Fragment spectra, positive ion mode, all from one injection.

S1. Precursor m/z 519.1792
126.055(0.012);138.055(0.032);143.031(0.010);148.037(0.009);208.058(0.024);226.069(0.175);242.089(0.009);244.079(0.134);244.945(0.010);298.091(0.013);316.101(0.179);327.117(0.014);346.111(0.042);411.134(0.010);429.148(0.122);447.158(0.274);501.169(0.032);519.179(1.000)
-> [M+Na]+ of C19H32N2O13, probably (NAG)(NAM)-None, CC(=O)NC1C(OC2C(CO)OC(O)C(NC(C)=O)C2OC(C)C(=O)O)OC(CO)C(O)C1O. Class: Organooxygen compounds. (p = 0.75). Observed at 132 s.
Fragment ions: 519.179 = C19H32N2NaO13+ precursor; 501.169 = C19H30N2NaO12+; 346.111 = C12H21NNaO9+; 316.101 = C11H19NNaO8+; 244.079 = C8H15NNaO6+; 226.069 = C8H13NNaO5+; 208.058 = C8H11NNaO4+; 138.055 = C7H8NO2+; 126.055 = C6H8NO2+
Chance of each structure for C19H32N2O13 [M+Na]+: (NAG)(NAM)-None, CC(=O)NC1C(OC2C(CO)OC(O)C(NC(C)=O)C2OC(C)C(=O)O)OC(CO)C(O)C1O (75%); CC(=O)NC(C=O)C(OC(C)C(=O)O)C(OC1OC(CO)C(O)C(O)C1NC(C)=O)C(O)CO (10%); beta-MurNAc-(1->4)-GlcpNAc, CC(=O)NC1C(O)OC(CO)C(OC2OC(CO)C(O)C(OC(C)C(=O)O)C2NC(C)=O)C1O (3%); something else (12%)

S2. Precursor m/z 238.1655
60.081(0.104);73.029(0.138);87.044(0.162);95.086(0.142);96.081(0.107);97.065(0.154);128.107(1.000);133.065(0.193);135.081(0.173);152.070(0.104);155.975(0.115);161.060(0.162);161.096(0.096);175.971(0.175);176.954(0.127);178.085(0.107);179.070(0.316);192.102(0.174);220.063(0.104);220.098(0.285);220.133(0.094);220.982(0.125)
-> Composition C10H24NO5+; not identified further. A better scan would help confirm this. Observed at 178 s.

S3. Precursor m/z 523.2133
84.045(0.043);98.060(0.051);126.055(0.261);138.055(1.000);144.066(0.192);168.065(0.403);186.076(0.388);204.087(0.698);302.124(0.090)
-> Likely formula C21H34N2O13 ([M+H]+, ion C21H35N2O13+). Class: Organooxygen compounds. (p = 0.78). Observed at 156 s.
Fragment ions: 302.124 = C13H20NO7+; 204.087 = C8H14NO5+; 186.076 = C8H12NO4+; 168.065 = C8H10NO3+; 144.066 = C6H10NO3+; 138.055 = C7H8NO2+; 126.055 = C6H8NO2+; 98.060 = C5H8NO+; 84.045 = C4H6NO+

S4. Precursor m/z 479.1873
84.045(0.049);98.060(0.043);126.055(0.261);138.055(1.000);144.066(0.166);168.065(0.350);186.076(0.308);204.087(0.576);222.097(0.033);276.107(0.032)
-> [M+H-H2O]+ of C19H32N2O13; probably (NAG)(NAM)-None, CC(=O)NC1C(OC2C(CO)OC(O)C(NC(C)=O)C2OC(C)C(=O)O)OC(CO)C(O)C1O or a near isomer. Class: Organooxygen compounds. (p = 0.82). Observed at 71 s.
Fragment ions: 204.087 = C8H14NO5+; 186.076 = C8H12NO4+; 168.065 = C8H10NO3+; 144.066 = C6H10NO3+; 138.055 = C7H8NO2+; 126.055 = C6H8NO2+; 98.060 = C5H8NO+; 84.045 = C4H6NO+
Chance of each structure: (NAG)(NAM)-None, CC(=O)NC1C(OC2C(CO)OC(O)C(NC(C)=O)C2OC(C)C(=O)O)OC(CO)C(O)C1O as [M+H-H2O]+ (48%); (NAG)(anNAM)-None, CC(=O)NC1C(OC2C3COC(O3)C(NC(C)=O)C2OC(C)C(=O)O)OC(CO)C(O)C1O as [M+H]+ (7%); beta-MurNAc-(1->4)-GlcpNAc, CC(=O)NC1C(O)OC(CO)C(OC2OC(CO)C(O)C(OC(C)C(=O)O)C2NC(C)=O)C1O as [M+H-H2O]+ (7%); CC(=O)NC1C(OC(=O)C(C)OC2C(O)C(CO)OC(O)C2NC(C)=O)OC(CO)C(O)C1O as [M+H-H2O]+ (3%); something else (35%)

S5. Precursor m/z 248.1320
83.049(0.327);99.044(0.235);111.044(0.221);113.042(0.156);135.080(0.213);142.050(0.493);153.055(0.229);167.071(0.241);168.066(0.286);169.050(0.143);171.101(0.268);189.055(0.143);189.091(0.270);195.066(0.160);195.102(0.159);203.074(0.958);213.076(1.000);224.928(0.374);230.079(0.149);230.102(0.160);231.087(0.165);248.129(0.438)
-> Ion formula probably C11H22NO3S+. The call may need more than this one scan. Observed at 153 s.

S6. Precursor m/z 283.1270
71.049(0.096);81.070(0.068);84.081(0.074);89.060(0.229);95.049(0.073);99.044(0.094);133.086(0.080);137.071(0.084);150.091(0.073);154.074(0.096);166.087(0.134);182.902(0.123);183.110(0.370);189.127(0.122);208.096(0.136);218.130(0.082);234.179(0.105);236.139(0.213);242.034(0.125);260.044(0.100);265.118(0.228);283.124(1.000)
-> Small ions: 89.060 C4H9O2+, 84.081 C5H10N+, 81.070 C6H9+. Possible markers: 89.060 (polyethylene glycol unit), 84.081 (lysine or pipecolate immonium). No confident formula. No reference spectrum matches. Observed at 164 s.

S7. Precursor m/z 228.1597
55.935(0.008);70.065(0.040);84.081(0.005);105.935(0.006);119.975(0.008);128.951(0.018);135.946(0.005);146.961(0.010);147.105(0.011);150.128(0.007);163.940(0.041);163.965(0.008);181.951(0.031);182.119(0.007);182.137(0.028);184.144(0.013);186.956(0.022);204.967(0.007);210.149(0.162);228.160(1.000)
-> Ion formula probably C12H22NO3+. (p = 0.86). Observed at 98 s.
Fragment ions: 228.160 = C12H22NO3+ precursor; 210.149 = C12H20NO2+; 182.119 = C10H16NO2+; 150.128 = C10H16N+; 70.065 = C4H8N+

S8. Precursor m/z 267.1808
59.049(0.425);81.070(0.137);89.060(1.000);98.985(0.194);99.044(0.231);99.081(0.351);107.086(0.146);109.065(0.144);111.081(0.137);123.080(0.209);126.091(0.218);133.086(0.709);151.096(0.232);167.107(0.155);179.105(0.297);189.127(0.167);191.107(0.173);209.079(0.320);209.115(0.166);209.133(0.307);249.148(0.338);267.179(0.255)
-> Likely formula C12H26O6 ([M+H]+, ion C12H27O6+). Class: Organooxygen compounds. A better scan would help confirm this. (p = 0.92). Observed at 195 s.
Fragment ions: 267.179 = C12H27O6+ precursor; 167.107 = C10H15O2+; 151.096 = C6H15O4+; 133.086 = C6H13O3+; 123.080 = C8H11O+; 111.081 = C7H11O+; 109.065 = C7H9O+; 107.086 = C8H11+; 99.081 = C6H11O+; 99.044 = C5H7O2+; 89.060 = C4H9O2+; 81.070 = C6H9+; 59.049 = C3H7O+

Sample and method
Organism listed for the study: Cyanobacteria
Mass spectrometer: Q Exactive
Preparation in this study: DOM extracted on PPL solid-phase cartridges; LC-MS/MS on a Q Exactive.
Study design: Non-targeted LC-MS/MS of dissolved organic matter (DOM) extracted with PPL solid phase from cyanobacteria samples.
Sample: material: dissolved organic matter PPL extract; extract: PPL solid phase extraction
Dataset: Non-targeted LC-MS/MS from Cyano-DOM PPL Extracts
